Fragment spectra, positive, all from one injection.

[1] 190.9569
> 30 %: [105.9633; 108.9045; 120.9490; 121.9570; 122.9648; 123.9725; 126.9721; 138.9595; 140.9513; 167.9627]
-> Likely inorganic or metal-containing ion. RT = 13.1 min

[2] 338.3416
> 30 %: [81.0705 [C6H9+]; 83.0861 [C6H11+]; 95.0860 [C7H11+]; 97.1017 [C7H13+]; 135.1171 [C10H15+]; 303.3048 [C22H39+ (H2O + NH3 lost)]; 321.3150 [C22H41O+ (NH3 lost)]; 338.3419 [C22H44NO+ (precursor)]]
5–30 %: [111.1173 [C8H15+]; 121.1014]
-> C22H44NO+; most likely C22H43NO as [M+H]+. No structure assigned. Likely class: Fatty Acyls. RT = 11.1 min

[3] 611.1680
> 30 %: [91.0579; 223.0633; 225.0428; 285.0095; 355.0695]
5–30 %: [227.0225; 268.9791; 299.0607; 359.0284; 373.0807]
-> Likely siloxane background ion. RT = 11.4 min

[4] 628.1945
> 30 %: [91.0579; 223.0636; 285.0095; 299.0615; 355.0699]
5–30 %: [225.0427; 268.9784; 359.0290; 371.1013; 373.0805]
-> Likely siloxane background ion. RT = 11.7 min

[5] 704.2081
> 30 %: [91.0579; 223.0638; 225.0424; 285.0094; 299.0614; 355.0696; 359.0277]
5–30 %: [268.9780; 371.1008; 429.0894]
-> Likely siloxane background ion. RT = 12.6 min

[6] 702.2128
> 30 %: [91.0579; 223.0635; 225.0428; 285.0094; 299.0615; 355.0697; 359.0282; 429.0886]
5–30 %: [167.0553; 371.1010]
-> Likely siloxane background ion. RT = 12.1 min

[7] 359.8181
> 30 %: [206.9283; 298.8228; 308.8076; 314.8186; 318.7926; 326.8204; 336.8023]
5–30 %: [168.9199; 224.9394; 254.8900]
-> Likely inorganic or metal-containing ion. RT = 13.2 min

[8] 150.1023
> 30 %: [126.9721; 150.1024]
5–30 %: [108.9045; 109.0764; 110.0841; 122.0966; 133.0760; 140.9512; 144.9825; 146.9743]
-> Ion formula probably C8H12N3+. The call may need more than this one scan. RT = 13.1 min

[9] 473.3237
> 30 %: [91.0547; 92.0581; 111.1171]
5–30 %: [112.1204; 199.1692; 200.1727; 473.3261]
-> By mass alone: 111.1171 C8H15+, 91.0547 C7H7+. No formula scored well. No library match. RT = 10.9 min

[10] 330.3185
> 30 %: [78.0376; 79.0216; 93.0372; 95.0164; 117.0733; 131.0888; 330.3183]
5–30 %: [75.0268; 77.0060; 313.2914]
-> No formula scored well. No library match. RT = 11.3 min

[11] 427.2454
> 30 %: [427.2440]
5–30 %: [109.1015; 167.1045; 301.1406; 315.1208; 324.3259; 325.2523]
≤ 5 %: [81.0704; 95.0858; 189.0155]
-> By mass alone: 109.1015 C8H13+, 95.0858 C7H11+, 81.0704 C6H9+. No formula scored well. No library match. RT = 10.9 min

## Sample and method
Mass spectrometer: Q Exactive
Sample: run type: blank; method: IODA acquisition, positive mode
Data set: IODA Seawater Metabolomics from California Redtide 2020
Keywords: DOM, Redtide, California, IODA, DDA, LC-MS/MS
